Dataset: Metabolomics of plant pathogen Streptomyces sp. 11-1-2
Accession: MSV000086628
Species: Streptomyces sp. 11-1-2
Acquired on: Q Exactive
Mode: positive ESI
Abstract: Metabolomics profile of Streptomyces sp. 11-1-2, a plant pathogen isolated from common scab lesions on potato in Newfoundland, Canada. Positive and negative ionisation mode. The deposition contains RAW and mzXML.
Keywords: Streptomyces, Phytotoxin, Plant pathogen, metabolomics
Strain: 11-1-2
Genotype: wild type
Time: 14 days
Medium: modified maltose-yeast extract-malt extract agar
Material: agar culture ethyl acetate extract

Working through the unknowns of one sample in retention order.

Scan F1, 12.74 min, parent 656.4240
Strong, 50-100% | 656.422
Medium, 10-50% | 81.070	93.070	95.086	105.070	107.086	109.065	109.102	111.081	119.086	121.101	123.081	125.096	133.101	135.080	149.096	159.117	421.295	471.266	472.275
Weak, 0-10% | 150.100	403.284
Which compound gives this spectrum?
By mass alone: 159.117 C12H15+, 149.096 C10H13O+, 135.080 C9H11O+, 133.101 C10H13+, 125.096 C8H13O+, 123.081 C8H11O+, 121.101 C9H13+, 119.086 C9H11+, 111.081 C7H11O+, 109.102 C8H13+, 109.065 C7H9O+, 107.086 C8H11+, 105.070 C8H9+, 95.086 C7H11+, 93.070 C7H9+, 81.070 C6H9+.

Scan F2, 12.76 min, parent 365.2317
Strong, 50-100% | 95.086 [C7H11+]	109.102 [C8H13+]	151.148 [C11H19+]
Medium, 10-50% | 81.070 [C6H9+]	83.086 [C6H11+]	93.070 [C7H9+]	105.070 [C8H9+]	107.086 [C8H11+]	119.086 [C9H11+]	121.101 [C9H13+]	123.081 [C8H11O+]	135.081 [C9H11O+]	137.096 [C9H13O+]	151.075 [C9H11O2+]	163.075 [C10H11O2+]	165.091 [C10H13O2+]	177.055 [C10H9O3+]	179.107 [C11H15O2+]	195.102 [C11H15O3+]	209.081 [C11H13O4+]	241.107 [C12H17O5+]	365.232 [precursor]
Annotation?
Likely formula C21H32O5 ([M+H]+, ion C21H33O5+). Confidence 0.72.

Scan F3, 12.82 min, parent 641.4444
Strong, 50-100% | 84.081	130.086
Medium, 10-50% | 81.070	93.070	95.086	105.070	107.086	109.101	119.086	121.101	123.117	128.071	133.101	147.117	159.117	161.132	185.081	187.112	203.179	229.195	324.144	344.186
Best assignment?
By mass alone: 161.132 C12H17+, 159.117 C12H15+, 147.117 C11H15+, 133.101 C10H13+, 130.086 C6H12NO2+, 128.071 C6H10NO2+, 123.117 C9H15+, 121.101 C9H13+, 119.086 C9H11+, 109.101 C8H13+, 107.086 C8H11+, 105.070 C8H9+, 95.086 C7H11+, 93.070 C7H9+, 84.081 C5H10N+, 81.070 C6H9+. Commonly read as 84.081 (lysine or pipecolate immonium), though other structures fit.

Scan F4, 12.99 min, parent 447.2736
Strong, 50-100% | 81.070 [C6H9+]	93.070 [C7H9+]	95.050 [C6H7O+]	95.086 [C7H11+]	105.070 [C8H9+]	107.086 [C8H11+]	109.065 [C7H9O+]	109.101 [C8H13+]	119.086 [C9H11+]	123.081 [C8H11O+]	127.039 [C6H7O3+]	133.101 [C10H13+]	145.101 [C11H13+]	161.096 [C11H13O+]
Medium, 10-50% | 91.055 [C7H7+]	99.081 [C6H11O+]	120.089	121.065 [C8H9O+]	121.101 [C9H13+]	137.096 [C9H13O+]	146.104	162.099
Annotation?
Best ion formula, uncertain: C26H39O6+. Confidence 0.86.

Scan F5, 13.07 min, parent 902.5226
Strong, 50-100% | 378.188 [C18H29NNaO6+]	515.298 [C28H44NaO7+]
Medium, 10-50% | 196.058 [C7H11NNaO4+]	902.523 [precursor]
Weak, 0-10% | 205.120 [C11H18NaO2+]	214.068	273.146	483.271	679.417
What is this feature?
Likely formula C47H77NO14 ([M+Na]+, ion C47H77NNaO14+). Confidence 0.76.

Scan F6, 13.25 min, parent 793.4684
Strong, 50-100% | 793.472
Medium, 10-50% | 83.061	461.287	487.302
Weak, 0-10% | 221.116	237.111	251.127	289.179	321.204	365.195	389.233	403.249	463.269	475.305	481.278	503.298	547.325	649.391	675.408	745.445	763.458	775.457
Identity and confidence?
By mass alone: 83.061 C4H7N2+.

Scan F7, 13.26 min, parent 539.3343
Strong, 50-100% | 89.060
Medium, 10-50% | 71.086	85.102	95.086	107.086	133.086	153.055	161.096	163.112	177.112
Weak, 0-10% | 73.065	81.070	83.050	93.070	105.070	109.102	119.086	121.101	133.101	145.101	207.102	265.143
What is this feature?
Tentative formulas, best first: C26H52O9P+, score 0.74. Top candidate: [M+H]+ of C26H51O9P. Under C26H52O9P+: fragment formulas: 265.143 C15H21O4+, 207.102 C12H15O3+, 177.112 C8H17O4+, 163.112 C11H15O+, 161.096 C11H13O+, 153.055 C8H9O3+, 145.101 C11H13+, 133.101 C10H13+, 133.086 C6H13O3+, 121.101 C9H13+, 119.086 C9H11+, 109.102 C8H13+, 107.086 C8H11+, 105.070 C8H9+, 95.086 C7H11+, 93.070 C7H9+, 89.060 C4H9O2+, 85.102 C6H13+, 83.050 C5H7O+, 81.070 C6H9+, 73.065 C4H9O+, 71.086 C5H11+.

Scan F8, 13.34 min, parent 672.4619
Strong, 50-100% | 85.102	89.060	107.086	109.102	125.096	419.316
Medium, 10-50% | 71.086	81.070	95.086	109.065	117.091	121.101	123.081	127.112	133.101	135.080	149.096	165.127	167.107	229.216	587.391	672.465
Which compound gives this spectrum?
By mass alone: 165.127 C11H17O+, 149.096 C10H13O+, 135.080 C9H11O+, 133.101 C10H13+, 127.112 C8H15O+, 125.096 C8H13O+, 123.081 C8H11O+, 121.101 C9H13+, 117.091 C6H13O2+, 109.102 C8H13+, 109.065 C7H9O+, 107.086 C8H11+, 95.086 C7H11+, 89.060 C4H9O2+, 85.102 C6H13+, 81.070 C6H9+. Commonly read as 89.060 (polyethylene glycol unit), though other structures fit. Tentative formulas, best first: C35H66N3O7S+, score 0.11; C36H67NO8P+, score 0.09.

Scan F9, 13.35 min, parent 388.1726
Strong, 50-100% | 248.089 [C11H15NNaO4+]	310.090	326.172 [C18H25NNaO3+]	388.173 [precursor]
Medium, 10-50% | 292.079	342.167	370.163 [C19H25NNaO5+]
Weak, 0-10% | 81.070 [C6H9+]	93.070 [C7H9+]	95.086 [C7H11+]	107.086 [C8H11+]	121.102	123.081 [C8H11O+]	133.101 [C10H13+]	135.117	138.019 [C6H4NO3+]	205.084	215.068 [C11H12NaO3+]	224.089 [C9H15NNaO4+]	256.094 [C13H15NNaO3+]	264.084 [C11H15NNaO5+]	352.152
Annotation?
Composition C19H27NNaO6+; not identified further. Confidence 0.97.

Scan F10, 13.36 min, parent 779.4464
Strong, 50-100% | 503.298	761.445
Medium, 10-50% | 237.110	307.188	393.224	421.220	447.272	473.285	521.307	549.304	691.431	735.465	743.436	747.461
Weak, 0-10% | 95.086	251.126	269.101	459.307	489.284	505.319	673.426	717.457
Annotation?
By mass alone: 95.086 C7H11+.

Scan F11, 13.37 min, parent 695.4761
Strong, 50-100% | 95.086 [C7H11+]	107.086 [C8H11+]	109.102 [C8H13+]	125.096 [C8H13O+]
Medium, 10-50% | 81.071 [C6H9+]	93.070 [C7H9+]	105.070 [C8H9+]	109.065 [C7H9O+]	119.086 [C9H11+]	121.102 [C9H13+]	123.081 [C8H11O+]	133.101 [C10H13+]	135.081 [C9H11O+]	137.096 [C9H13O+]	149.096 [C10H13O+]	153.091 [C9H13O2+]	155.107 [C9H15O2+]	159.117 [C12H15+]	163.112 [C11H15O+]	167.107 [C10H15O2+]	185.118 [C10H17O3+]	435.310
What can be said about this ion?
Best ion formula, uncertain: C39H67O10+. Confidence 0.79.
Chance of each structure for C39H66O10 [M+H]+: CC1CC(C)C(O)(CO)OC1C1CC(C)C(C2(C)CCC(C3(C)CC(C)C4(OC(CC5CCC(C)C(C(C)C(=O)O)O5)CCC4C)O3)O2)O1 0.04; COC1CC(CC2CCC(C)C(C(C)C(=O)O)O2)OC2(OC(C)(C3CCC(C)(C4OC(C5OC(O)C(C)CC5C)CC4C)O3)CC2C)C1C 0.04; CC(=CC(C)C(=O)O)CCC(O)CC1CC(O)C(C)C2(O1)OC(C)(C1CCC(C)(C3OC(C4OC(CO)C(C)CC4C)CC3C)O1)CC2C 0.04; none of these 0.88

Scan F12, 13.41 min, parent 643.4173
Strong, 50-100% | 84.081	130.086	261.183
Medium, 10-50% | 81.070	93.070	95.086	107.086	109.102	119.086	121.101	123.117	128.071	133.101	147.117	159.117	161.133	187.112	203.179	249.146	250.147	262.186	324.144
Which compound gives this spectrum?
By mass alone: 161.133 C12H17+, 159.117 C12H15+, 147.117 C11H15+, 133.101 C10H13+, 130.086 C6H12NO2+, 128.071 C6H10NO2+, 123.117 C9H15+, 121.101 C9H13+, 119.086 C9H11+, 109.102 C8H13+, 107.086 C8H11+, 95.086 C7H11+, 93.070 C7H9+, 84.081 C5H10N+, 81.070 C6H9+. Commonly read as 84.081 (lysine or pipecolate immonium), though other structures fit.

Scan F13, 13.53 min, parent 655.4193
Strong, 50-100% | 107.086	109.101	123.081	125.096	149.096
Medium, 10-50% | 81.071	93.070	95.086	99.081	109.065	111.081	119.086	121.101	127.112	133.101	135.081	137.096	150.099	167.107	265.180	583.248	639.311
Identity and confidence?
By mass alone: 149.096 C10H13O+, 137.096 C9H13O+, 135.081 C9H11O+, 133.101 C10H13+, 127.112 C8H15O+, 125.096 C8H13O+, 123.081 C8H11O+, 121.101 C9H13+, 119.086 C9H11+, 111.081 C7H11O+, 109.101 C8H13+, 109.065 C7H9O+, 107.086 C8H11+, 99.081 C6H11O+, 95.086 C7H11+, 93.070 C7H9+, 81.071 C6H9+. Tentative formulas, best first: C39H59O8+, score 0.18. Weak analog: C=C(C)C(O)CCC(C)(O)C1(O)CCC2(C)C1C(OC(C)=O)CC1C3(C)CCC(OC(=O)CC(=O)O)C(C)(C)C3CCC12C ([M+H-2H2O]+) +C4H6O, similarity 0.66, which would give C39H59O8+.

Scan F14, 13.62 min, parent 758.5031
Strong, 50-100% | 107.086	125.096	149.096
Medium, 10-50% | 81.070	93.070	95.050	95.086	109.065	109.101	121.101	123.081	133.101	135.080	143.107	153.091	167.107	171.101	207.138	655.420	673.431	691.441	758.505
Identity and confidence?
By mass alone: 171.101 C9H15O3+, 149.096 C10H13O+, 143.107 C8H15O2+, 135.080 C9H11O+, 133.101 C10H13+, 125.096 C8H13O+, 123.081 C8H11O+, 121.101 C9H13+, 109.101 C8H13+, 109.065 C7H9O+, 107.086 C8H11+, 95.086 C7H11+, 95.050 C6H7O+, 93.070 C7H9+, 81.070 C6H9+. Tentative formulas, best first: C40H72NO12+, score 0.34.

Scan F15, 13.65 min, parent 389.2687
Strong, 50-100% | 95.086 [C7H11+]	107.086 [C8H11+]	109.101 [C8H13+]	125.096 [C8H13O+]	149.096 [C10H13O+]	150.100	372.261
Medium, 10-50% | 96.089	108.089	109.065 [C7H9O+]	110.105	113.096 [C7H13O+]	119.086 [C9H11+]	121.101 [C9H13+]	123.081 [C8H11O+]	124.084	126.100	127.112 [C8H15O+]	133.102 [C10H13+]	135.081 [C9H11O+]	137.096 [C9H13O+]	167.107 [C10H15O2+]
Annotation?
Best ion formula, uncertain: C24H37O4+. Confidence 0.81.

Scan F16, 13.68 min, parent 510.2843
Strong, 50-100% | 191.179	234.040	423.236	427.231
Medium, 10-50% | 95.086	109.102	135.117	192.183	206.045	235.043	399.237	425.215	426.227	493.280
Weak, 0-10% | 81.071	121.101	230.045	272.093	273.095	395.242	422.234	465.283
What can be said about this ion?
By mass alone: 135.117 C10H15+, 121.101 C9H13+, 109.102 C8H13+, 95.086 C7H11+, 81.071 C6H9+.

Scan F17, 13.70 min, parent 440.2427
Strong, 50-100% | 248.055 [C12H10NO5+]	440.243 [precursor]
Medium, 10-50% | 206.045 [C10H8NO4+]	234.040 [C11H8NO5+]
Weak, 0-10% | 95.086	132.045	190.050 [C10H8NO3+]	191.179 [C14H23+]	192.065 [C10H10NO3+]	235.048	249.063	380.222 [C24H30NO3+]	398.232 [C24H32NO4+]	426.227
What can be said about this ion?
Likely formula C26H33NO5 ([M+H]+, ion C26H34NO5+). Confidence 0.83.
Chance of each structure for C26H33NO5 [M+H]+: COC(=O)c1ccc2c3c(c(O)c(O)c2n1)OC1(C)CCC2C(C)(C)CCCC2(C)C1C3 (in silico) 0.10; none of these 0.90

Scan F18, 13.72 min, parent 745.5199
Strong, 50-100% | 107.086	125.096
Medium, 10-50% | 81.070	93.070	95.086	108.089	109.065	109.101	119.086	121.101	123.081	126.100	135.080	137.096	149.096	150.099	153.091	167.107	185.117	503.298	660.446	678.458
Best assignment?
By mass alone: 149.096 C10H13O+, 137.096 C9H13O+, 135.080 C9H11O+, 125.096 C8H13O+, 123.081 C8H11O+, 121.101 C9H13+, 119.086 C9H11+, 109.101 C8H13+, 109.065 C7H9O+, 107.086 C8H11+, 95.086 C7H11+, 93.070 C7H9+, 81.070 C6H9+.

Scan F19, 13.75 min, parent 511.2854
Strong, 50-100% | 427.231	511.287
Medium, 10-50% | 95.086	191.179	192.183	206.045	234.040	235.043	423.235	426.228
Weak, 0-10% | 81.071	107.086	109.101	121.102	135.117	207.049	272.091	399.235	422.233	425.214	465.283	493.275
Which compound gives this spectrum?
Mass differences fit H2O to 493.275. By mass alone: 135.117 C10H15+, 121.102 C9H13+, 109.101 C8H13+, 107.086 C8H11+, 95.086 C7H11+, 81.071 C6H9+.

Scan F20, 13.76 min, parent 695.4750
Strong, 50-100% | 107.086 [C8H11+]	109.102 [C8H13+]	125.096 [C8H13O+]	153.091 [C9H13O2+]
Medium, 10-50% | 81.070 [C6H9+]	93.070 [C7H9+]	95.086 [C7H11+]	105.070 [C8H9+]	111.081 [C7H11O+]	119.086 [C9H11+]	121.101 [C9H13+]	123.081 [C8H11O+]	133.101 [C10H13+]	135.080 [C9H11O+]	137.096 [C9H13O+]	149.096 [C10H13O+]	151.112 [C10H15O+]	155.107 [C9H15O2+]	159.117 [C12H15+]	177.127 [C12H17O+]	185.117 [C10H17O3+]	677.465 [C39H65O9+]
What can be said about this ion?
Best ion formula, uncertain: C39H67O10+. Confidence 0.79.
Chance of each structure for C39H66O10 [M+H]+: CC1CC(C)C(O)(CO)OC1C1CC(C)C(C2(C)CCC(C3(C)CC(C)C4(OC(CC5CCC(C)C(C(C)C(=O)O)O5)CCC4C)O3)O2)O1 0.04; COC1CC(CC2CCC(C)C(C(C)C(=O)O)O2)OC2(OC(C)(C3CCC(C)(C4OC(C5OC(O)C(C)CC5C)CC4C)O3)CC2C)C1C 0.04; CC(=CC(C)C(=O)O)CCC(O)CC1CC(O)C(C)C2(O1)OC(C)(C1CCC(C)(C3OC(C4OC(CO)C(C)CC4C)CC3C)O1)CC2C 0.04; none of these 0.88

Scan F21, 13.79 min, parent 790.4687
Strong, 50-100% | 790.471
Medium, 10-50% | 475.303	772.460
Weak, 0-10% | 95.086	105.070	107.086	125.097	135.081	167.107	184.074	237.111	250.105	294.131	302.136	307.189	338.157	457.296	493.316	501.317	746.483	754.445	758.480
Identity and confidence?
Mass differences fit H2O to 772.460. By mass alone: 135.081 C9H11O+, 107.086 C8H11+, 105.070 C8H9+.

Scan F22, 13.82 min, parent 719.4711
Strong, 50-100% | 107.086 [C8H11+]	125.096 [C8H13O+]	149.096 [C10H13O+]	167.107 [C10H15O2+]
Medium, 10-50% | 81.070 [C6H9+]	93.070 [C7H9+]	95.086 [C7H11+]	105.070 [C8H9+]	109.065 [C7H9O+]	109.102 [C8H13+]	119.086 [C9H11+]	121.101 [C9H13+]	123.081 [C8H11O+]	133.101 [C10H13+]	135.081 [C9H11O+]	135.117 [C10H15+]	137.096 [C9H13O+]	147.117 [C11H15+]	153.091 [C9H13O2+]	247.169 [C16H23O2+]	265.180 [C16H25O3+]	703.448
Annotation?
Best ion formula, uncertain: C41H67O10+. Confidence 0.65.
